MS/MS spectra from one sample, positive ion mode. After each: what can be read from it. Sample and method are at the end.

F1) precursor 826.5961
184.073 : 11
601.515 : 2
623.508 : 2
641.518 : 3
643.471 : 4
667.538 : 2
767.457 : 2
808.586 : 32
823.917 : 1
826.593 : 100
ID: Tentatively the lipid PC 38:4;O (C46H84NO9P, [M+H]+). A better scan would help confirm this. Estimated probability 0.66. Elutes at 327 s.
Peak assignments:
- 826.593 = C46H85NO9P+ (precursor)
- 808.586 = C46H83NO8P+
- 643.471 = C36H68O7P+
- 184.073 = C5H15NO4P+

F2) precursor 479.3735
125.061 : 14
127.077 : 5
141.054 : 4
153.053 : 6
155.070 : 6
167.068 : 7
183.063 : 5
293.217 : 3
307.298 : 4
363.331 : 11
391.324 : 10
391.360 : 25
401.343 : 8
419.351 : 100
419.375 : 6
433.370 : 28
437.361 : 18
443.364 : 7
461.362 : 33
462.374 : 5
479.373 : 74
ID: Ion C29H51O5+, likely [M+H]+ of C29H50O5; structure open. Estimated probability 0.80. Elutes at 329 s.
Peak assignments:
- 479.373 = C29H51O5+ (precursor)
- 461.362 = C29H49O4+
- 437.361 = C27H49O4+
- 433.370 = C28H49O3+
- 419.351 = C27H47O3+
- 401.343 = C27H45O2+
- 155.070 = C8H11O3+
- 141.054 = C7H9O3+

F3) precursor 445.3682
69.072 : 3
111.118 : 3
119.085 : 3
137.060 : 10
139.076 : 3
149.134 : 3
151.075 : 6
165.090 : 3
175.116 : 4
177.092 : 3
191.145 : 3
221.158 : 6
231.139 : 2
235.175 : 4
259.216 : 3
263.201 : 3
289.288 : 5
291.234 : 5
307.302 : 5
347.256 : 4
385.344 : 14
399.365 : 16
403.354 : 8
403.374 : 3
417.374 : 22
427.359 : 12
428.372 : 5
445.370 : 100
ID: Tentative composition C29H49O3+. A better scan would help confirm this. Elutes at 418 s.

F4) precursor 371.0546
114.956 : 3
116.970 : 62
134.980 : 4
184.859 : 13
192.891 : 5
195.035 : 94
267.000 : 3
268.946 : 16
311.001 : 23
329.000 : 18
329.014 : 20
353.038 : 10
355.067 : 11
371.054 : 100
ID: Likely metal adduct ion. Estimated probability 0.78. Elutes at 469 s.

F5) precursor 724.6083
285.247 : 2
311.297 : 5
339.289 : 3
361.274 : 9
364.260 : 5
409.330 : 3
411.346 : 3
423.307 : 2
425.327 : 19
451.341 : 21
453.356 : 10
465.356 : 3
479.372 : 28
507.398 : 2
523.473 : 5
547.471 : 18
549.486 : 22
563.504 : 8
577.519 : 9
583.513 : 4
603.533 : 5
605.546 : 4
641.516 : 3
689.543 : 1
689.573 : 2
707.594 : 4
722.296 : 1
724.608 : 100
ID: Tentative composition C43H82NO7+. Elutes at 472 s.
Peak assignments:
- 724.608 = C43H82NO7+ (precursor)
- 689.573 = C43H77O6+
- 603.533 = C39H71O4+
- 577.519 = C37H69O4+
- 563.504 = C36H67O4+
- 549.486 = C35H65O4+
- 547.471 = C35H63O4+
- 523.473 = C33H63O4+
- 479.372 = C29H51O5+
- 465.356 = C28H49O5+
- 453.356 = C27H49O5+
- 451.341 = C27H47O5+
- 425.327 = C25H45O5+
- 411.346 = C25H47O4+
- 409.330 = C25H45O4+
- 364.260 = C22H36O4+•
- 361.274 = C23H37O3+
- 339.289 = C21H39O3+

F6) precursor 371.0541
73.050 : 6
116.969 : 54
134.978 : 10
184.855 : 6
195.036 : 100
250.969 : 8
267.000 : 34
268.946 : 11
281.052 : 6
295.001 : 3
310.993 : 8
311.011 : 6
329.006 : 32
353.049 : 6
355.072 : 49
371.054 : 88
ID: Likely siloxane background ion. Estimated probability 0.95. Elutes at 499 s.

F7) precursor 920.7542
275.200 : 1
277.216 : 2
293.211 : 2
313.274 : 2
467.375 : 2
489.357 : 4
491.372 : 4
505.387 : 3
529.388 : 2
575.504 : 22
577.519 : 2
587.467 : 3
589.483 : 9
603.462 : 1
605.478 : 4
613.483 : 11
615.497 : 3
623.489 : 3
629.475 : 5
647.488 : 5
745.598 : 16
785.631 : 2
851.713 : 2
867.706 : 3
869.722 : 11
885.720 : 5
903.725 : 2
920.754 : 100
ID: Tentative composition C55H102NO9+. Elutes at 501 s.
Peak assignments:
- 920.754 = C55H102NO9+ (precursor)
- 903.725 = C55H99O9+
- 885.720 = C55H97O8+
- 867.706 = C55H95O7+
- 745.598 = C46H81O7+
- 647.488 = C39H67O7+
- 623.489 = C37H67O7+
- 615.497 = C39H67O5+
- 605.478 = C37H65O6+
- 603.462 = C37H63O6+
- 589.483 = C37H65O5+
- 587.467 = C37H63O5+
- 577.519 = C37H69O4+
- 575.504 = C37H67O4+
- 505.387 = C31H53O5+
- 491.372 = C30H51O5+
- 489.357 = C30H49O5+
- 467.375 = C28H51O5+
- 313.274 = C19H37O3+
- 293.211 = C18H29O3+
- 277.216 = C18H29O2+
- 275.200 = C18H27O2+

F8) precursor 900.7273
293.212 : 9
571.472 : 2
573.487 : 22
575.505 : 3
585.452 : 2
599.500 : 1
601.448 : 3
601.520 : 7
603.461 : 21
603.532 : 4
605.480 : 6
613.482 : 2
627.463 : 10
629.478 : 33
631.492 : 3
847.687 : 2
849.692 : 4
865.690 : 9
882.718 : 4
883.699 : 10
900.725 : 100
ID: Tentative composition C55H98NO8+. Elutes at 506 s.
Peak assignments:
- 900.725 = C55H98NO8+ (precursor)
- 883.699 = C55H95O8+
- 882.718 = C55H96NO7+
- 865.690 = C55H93O7+
- 631.492 = C39H67O6+
- 629.478 = C39H65O6+
- 627.463 = C39H63O6+
- 613.482 = C39H65O5+
- 605.480 = C37H65O6+
- 603.461 = C37H63O6+
- 601.520 = C39H69O4+
- 601.448 = C37H61O6+
- 585.452 = C37H61O5+
- 575.505 = C37H67O4+
- 573.487 = C37H65O4+
- 571.472 = C37H63O4+
- 293.212 = C18H29O3+

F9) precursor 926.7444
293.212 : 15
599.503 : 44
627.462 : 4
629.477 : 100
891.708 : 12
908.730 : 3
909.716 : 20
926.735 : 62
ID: Mass differences fit NH3 to 909.716, H2O + NH3 to 891.708. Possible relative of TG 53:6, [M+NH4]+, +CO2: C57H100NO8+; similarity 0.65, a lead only. Elutes at 508 s.

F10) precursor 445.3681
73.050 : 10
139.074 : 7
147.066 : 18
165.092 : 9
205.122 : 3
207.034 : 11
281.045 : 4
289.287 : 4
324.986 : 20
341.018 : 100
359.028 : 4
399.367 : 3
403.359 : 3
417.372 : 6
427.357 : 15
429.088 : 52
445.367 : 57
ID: Likely siloxane background ion. Estimated probability 0.95. Elutes at 517 s.

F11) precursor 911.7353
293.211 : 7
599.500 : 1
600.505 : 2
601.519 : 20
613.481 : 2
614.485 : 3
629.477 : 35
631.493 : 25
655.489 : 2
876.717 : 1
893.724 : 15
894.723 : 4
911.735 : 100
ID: Tentative composition C57H99O8+. Elutes at 529 s.
Peak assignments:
- 911.735 = C57H99O8+ (precursor)
- 893.724 = C57H97O7+
- 631.493 = C39H67O6+
- 629.477 = C39H65O6+
- 613.481 = C39H65O5+
- 601.519 = C39H69O4+
- 293.211 = C18H29O3+

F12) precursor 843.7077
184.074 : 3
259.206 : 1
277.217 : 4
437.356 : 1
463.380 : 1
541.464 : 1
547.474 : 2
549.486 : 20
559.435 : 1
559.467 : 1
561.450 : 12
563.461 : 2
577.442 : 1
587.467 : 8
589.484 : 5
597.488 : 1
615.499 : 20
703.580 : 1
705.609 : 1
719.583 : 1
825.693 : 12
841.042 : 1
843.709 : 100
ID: Tentative composition C53H95O7+. Another ion of the same compound would help confirm this. Estimated probability 0.77. Elutes at 536 s.
Peak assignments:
- 843.709 = C53H95O7+ (precursor)
- 825.693 = C53H93O6+
- 719.583 = C44H79O7+
- 615.499 = C39H67O5+
- 597.488 = C39H65O4+
- 589.484 = C37H65O5+
- 587.467 = C37H63O5+
- 561.450 = C35H61O5+
- 549.486 = C35H65O4+
- 547.474 = C35H63O4+
- 541.464 = C36H61O3+
- 277.217 = C18H29O2+
- 184.074 = C9H12O4+•

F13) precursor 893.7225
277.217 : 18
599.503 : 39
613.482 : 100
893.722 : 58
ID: Tentative composition C57H97O7+. Elutes at 541 s.
Peak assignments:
- 893.722 = C57H97O7+ (precursor)
- 613.482 = C39H65O5+
- 599.503 = C39H67O4+
- 277.217 = C18H29O2+

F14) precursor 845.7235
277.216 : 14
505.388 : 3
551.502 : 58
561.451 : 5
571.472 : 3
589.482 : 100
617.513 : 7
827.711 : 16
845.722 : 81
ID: Tentative composition C53H97O7+. Elutes at 551 s.
Peak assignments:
- 845.722 = C53H97O7+ (precursor)
- 827.711 = C53H95O6+
- 617.513 = C39H69O5+
- 589.482 = C37H65O5+
- 561.451 = C35H61O5+
- 551.502 = C35H67O4+
- 277.216 = C18H29O2+

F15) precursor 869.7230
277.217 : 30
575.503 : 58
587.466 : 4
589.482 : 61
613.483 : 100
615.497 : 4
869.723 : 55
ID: Tentative composition C55H97O7+. Elutes at 553 s.
Peak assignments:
- 869.723 = C55H97O7+ (precursor)
- 613.483 = C39H65O5+
- 589.482 = C37H65O5+
- 575.503 = C37H67O4+
- 277.217 = C18H29O2+

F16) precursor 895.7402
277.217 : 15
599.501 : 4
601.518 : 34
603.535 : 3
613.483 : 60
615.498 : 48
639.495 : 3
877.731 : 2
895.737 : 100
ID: Tentative composition C57H99O7+. Elutes at 559 s.
Peak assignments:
- 895.737 = C57H99O7+ (precursor)
- 615.498 = C39H67O5+
- 613.483 = C39H65O5+
- 603.535 = C39H71O4+
- 601.518 = C39H69O4+
- 599.501 = C39H67O4+
- 277.217 = C18H29O2+

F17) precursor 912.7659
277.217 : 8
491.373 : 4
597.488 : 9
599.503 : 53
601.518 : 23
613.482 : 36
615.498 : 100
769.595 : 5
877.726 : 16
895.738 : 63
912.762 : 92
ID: Tentative composition C57H102NO7+. Elutes at 559 s.
Peak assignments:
- 912.762 = C57H102NO7+ (precursor)
- 895.738 = C57H99O7+
- 877.726 = C57H97O6+
- 769.595 = C48H81O7+
- 615.498 = C39H67O5+
- 613.482 = C39H65O5+
- 601.518 = C39H69O4+
- 599.503 = C39H67O4+
- 597.488 = C39H65O4+
- 491.373 = C30H51O5+
- 277.217 = C18H29O2+

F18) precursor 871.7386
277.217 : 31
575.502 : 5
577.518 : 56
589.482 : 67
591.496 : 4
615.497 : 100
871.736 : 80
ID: Tentative composition C55H99O7+. Elutes at 569 s.
Peak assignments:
- 871.736 = C55H99O7+ (precursor)
- 615.497 = C39H67O5+
- 591.496 = C37H67O5+
- 589.482 = C37H65O5+
- 577.518 = C37H69O4+
- 575.502 = C37H67O4+
- 277.217 = C18H29O2+

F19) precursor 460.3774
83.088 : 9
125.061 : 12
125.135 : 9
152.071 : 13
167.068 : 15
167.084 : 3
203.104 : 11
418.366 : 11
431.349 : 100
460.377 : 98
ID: Tentative composition C29H50NO3+. A better scan would help confirm this. Elutes at 620 s.

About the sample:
Organism listed for the study: Homo sapiens/Rattus norvegicus
Study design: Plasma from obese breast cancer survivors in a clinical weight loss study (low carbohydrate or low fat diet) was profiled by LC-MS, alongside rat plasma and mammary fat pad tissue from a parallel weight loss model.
Method: QTOF positive mode
Study: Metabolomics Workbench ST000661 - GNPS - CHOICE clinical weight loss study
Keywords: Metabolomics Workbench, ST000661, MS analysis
